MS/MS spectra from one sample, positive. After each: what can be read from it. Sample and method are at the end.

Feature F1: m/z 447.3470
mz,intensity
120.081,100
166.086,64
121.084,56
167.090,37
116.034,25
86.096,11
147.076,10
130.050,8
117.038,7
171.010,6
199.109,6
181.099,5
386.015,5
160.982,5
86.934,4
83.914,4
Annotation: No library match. Formula: undetermined. Small ions: 120.081 C8H10N+, 116.034 C4H6NO3+, 86.096 C5H12N+. Commonly read as 120.081 (phenylalanine immonium), though other structures fit. Retention time: 0.5 min.

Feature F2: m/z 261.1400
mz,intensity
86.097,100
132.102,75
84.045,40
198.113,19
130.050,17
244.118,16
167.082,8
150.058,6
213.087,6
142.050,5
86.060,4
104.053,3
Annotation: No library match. Formula: undetermined. Small ions: 86.097 C5H12N+, 84.045 C4H6NO+. Commonly read as 86.097 (leucine or isoleucine immonium), 84.045 (glutamate or glutamine fragment), though other structures fit. Retention time: 1.1 min.

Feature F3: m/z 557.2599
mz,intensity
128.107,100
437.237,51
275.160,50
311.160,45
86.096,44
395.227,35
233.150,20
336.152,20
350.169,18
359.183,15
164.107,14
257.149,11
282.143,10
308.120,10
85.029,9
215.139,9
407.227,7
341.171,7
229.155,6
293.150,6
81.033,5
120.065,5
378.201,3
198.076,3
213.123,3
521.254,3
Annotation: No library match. Formula: undetermined. Small ions: 86.096 C5H12N+, 85.029 C4H5O2+. Commonly read as 86.096 (leucine or isoleucine immonium), though other structures fit. Retention time: 1.4 min.

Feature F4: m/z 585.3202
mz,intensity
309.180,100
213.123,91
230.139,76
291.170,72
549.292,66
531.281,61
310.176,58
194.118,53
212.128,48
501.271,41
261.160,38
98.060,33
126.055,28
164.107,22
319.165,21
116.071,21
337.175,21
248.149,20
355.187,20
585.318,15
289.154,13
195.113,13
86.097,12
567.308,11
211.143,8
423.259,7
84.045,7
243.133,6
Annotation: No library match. Formula: undetermined. Losses from the precursor: H2O to 567.308. Small ions: 116.071 C5H10NO2+, 86.097 C5H12N+, 84.045 C4H6NO+. Retention time: 1.6 min.

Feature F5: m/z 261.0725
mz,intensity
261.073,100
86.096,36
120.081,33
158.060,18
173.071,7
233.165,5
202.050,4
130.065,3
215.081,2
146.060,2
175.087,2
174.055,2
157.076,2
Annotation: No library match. Candidate ion formulas, none certain: C10H17N2O2S2+ (score 0.12, explains 52%). Retention time: 2.2 min.

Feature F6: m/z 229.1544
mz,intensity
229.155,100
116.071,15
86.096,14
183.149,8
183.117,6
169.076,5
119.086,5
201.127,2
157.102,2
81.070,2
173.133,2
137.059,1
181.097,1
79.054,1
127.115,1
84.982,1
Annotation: Assigned ions: 116.071 C5H10NO2+, 86.096 C5H12N+. Likely formula C11H20N2O3 ([M+H]+, ion C11H21N2O3+). Likely class: Carboxylic acids and derivatives. Retention time: 2.3 min.
Candidates for C11H20N2O3 [M+H]+, with the chance of each: Leucylproline, CC(C)CC(N)C(=O)N1CCCC1C(=O)O, p=13% | H-Ile-Pro-OH, CCC(C)C(N)C(=O)N1CCCC1C(=O)O, p=10% | something else, p=77%

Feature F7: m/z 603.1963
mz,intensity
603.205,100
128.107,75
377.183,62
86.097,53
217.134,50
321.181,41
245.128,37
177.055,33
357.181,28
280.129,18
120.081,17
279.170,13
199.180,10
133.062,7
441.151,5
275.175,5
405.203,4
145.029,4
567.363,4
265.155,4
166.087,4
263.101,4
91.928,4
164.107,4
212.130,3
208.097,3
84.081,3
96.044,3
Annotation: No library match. Formula: undetermined. Small ions: 120.081 C8H10N+, 86.097 C5H12N+. Commonly read as 120.081 (phenylalanine immonium), 86.097 (leucine or isoleucine immonium), though other structures fit. Retention time: 2.7 min.

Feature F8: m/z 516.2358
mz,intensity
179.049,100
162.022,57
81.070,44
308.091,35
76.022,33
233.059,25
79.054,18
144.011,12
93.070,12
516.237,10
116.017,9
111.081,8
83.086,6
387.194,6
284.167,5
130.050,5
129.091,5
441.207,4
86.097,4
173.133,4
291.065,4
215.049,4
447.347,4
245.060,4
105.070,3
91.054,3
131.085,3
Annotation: Fragments: 308.091 C10H18N3O6S+, 162.022 C5H8NO3S+, 81.070 C6H9+, 76.022 C2H6NS+. Ion formula probably C23H38N3O8S+. Likely class: Carboxylic acids and derivatives. Retention time: 2.9 min.

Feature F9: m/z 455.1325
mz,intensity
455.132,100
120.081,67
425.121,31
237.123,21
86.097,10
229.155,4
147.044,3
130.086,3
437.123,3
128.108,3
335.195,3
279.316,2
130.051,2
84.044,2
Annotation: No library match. Candidate ion formulas, none certain: C16H27N2O11S+ (score 0.67, explains 85%); C23H20N4NaO5+ (score 0.08, explains 85%). Under C16H27N2O11S+: peaks explained: 425.121 C15H25N2O10S+, 237.123 C12H17N2O3+, 120.081 C8H10N+, 86.097 C5H12N+. Losses from the precursor: CH2O to 425.121. Retention time: 3.0 min.

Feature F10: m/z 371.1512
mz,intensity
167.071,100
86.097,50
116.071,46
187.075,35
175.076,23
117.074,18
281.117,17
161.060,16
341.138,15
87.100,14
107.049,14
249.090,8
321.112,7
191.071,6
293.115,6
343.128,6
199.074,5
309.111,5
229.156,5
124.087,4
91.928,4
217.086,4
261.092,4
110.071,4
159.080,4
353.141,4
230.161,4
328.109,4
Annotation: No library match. Formula: undetermined. Small ions: 116.071 C5H10NO2+, 86.097 C5H12N+. Commonly read as 86.097 (leucine or isoleucine immonium), though other structures fit. Retention time: 3.0 min.

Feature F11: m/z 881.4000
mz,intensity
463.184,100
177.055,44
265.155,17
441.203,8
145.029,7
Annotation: Ion formula probably C48H57N4O12+. This scan alone may not settle the call. Retention time: 3.2 min.
Candidates for C24H28N2O6 [2M+H]+, with the chance of each: Diferuloyl putrescine, COc1cc(C=CC(=O)NCCCCNC(=O)C=Cc2ccc(O)c(OC)c2)ccc1O, p=30% | something else, p=70%

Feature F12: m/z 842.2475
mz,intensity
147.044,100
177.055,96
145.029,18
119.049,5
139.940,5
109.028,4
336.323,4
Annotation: Assigned ions: 177.055 C10H9O3+, 147.044 C9H7O2+, 145.029 C9H5O2+, 119.049 C8H7O+. Likely formula C40H40O19 ([M+NH4]+, ion C40H44NO19+). Retention time: 3.3 min.
Candidates for C40H43NO19 [M+H]+, with the chance of each: COc1cc(C=CC(=O)OC2C(OCC3OC(Oc4cc5c(cc4O)CC(C(=O)O)N5C(=O)C=Cc4ccc(O)cc4)C(O)C(O)C3O)OC(CO)C(O)C2O)ccc1O, p=13% | COc1cc(C=CC(=O)OCC2OC(OCC3OC(Oc4cc5c(cc4O)CC(C(=O)O)N5C(=O)C=Cc4ccc(O)cc4)C(O)C(O)C3O)C(O)C(O)C2O)ccc1O, p=10% | something else, p=77%

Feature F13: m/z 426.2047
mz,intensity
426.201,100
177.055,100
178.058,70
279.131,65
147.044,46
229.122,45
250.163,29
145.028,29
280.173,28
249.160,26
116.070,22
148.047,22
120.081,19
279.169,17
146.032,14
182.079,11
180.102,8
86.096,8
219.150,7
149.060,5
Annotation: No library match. Formula: undetermined. Small ions: 120.081 C8H10N+, 116.070 C5H10NO2+, 86.096 C5H12N+. Commonly read as 120.081 (phenylalanine immonium), though other structures fit. Retention time: 3.3 min.

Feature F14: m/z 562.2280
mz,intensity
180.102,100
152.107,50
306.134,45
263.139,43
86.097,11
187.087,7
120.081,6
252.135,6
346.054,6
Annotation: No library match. Formula: undetermined. Small ions: 152.107 C9H14NO+, 120.081 C8H10N+, 86.097 C5H12N+. Retention time: 3.3 min.

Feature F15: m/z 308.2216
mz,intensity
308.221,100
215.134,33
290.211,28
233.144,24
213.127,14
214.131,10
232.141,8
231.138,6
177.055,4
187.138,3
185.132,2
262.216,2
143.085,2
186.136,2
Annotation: Fragment formulas: 290.211 C18H28NO2+, 262.216 C17H28NO+, 231.138 C15H19O2+, 213.127 C15H17O+, 143.085 C11H11+. Likely formula C18H29NO3 ([M+H]+, ion C18H30NO3+). Retention time: 3.4 min.

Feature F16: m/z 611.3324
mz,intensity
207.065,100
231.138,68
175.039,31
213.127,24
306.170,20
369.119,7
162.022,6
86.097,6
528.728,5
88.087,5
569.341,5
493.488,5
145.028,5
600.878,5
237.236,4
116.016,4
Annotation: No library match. Formula: undetermined. Small ions: 88.087 C3H10N3+, 86.097 C5H12N+. Retention time: 3.4 min.

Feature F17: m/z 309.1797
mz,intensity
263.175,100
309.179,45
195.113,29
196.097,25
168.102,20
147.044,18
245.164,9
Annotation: Fragments: 263.175 C15H23N2O2+, 196.097 C10H14NO3+, 195.113 C10H15N2O2+. Likely formula C16H24N2O4 ([M+H]+, ion C16H25N2O4+). Likely class: Carboxylic acids and derivatives. Retention time: 3.5 min.
Candidates for C16H24N2O4 [M+H]+, with the chance of each: CCC(C)C(NC(=O)c1cc(CC(C)C)[nH]c(=O)c1)C(=O)O, p=12% | CCCCc1cnc(C(=O)NC(C(=O)O)C(C)CC)c(O)c1 (in silico), p=6% | something else, p=82%

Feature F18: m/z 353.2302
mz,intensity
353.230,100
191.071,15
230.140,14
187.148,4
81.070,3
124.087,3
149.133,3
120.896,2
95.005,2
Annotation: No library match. Formula: undetermined. Small ions: 149.133 C11H17+, 124.087 C6H10N3+, 81.070 C6H9+. Retention time: 3.5 min.

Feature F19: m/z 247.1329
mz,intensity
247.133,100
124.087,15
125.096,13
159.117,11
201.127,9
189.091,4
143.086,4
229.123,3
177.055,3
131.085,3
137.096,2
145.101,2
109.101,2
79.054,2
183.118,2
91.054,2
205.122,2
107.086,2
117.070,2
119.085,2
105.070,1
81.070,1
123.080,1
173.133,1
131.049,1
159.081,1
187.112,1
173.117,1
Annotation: Main product ions: 201.127 C14H17O+, 159.117 C12H15+, 125.096 C8H13O+. Composition C15H19O3+; not identified further. Retention time: 3.8 min.

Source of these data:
Source: Zea mays
Acquired on: Q-Exactive
Preparation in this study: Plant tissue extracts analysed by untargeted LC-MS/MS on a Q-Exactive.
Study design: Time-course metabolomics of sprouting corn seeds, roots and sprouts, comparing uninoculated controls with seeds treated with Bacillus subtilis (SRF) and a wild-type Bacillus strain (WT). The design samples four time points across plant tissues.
Treatment: uninoculated control
Material: seed
Time: time point T3
Data set: Corn Time Laps II
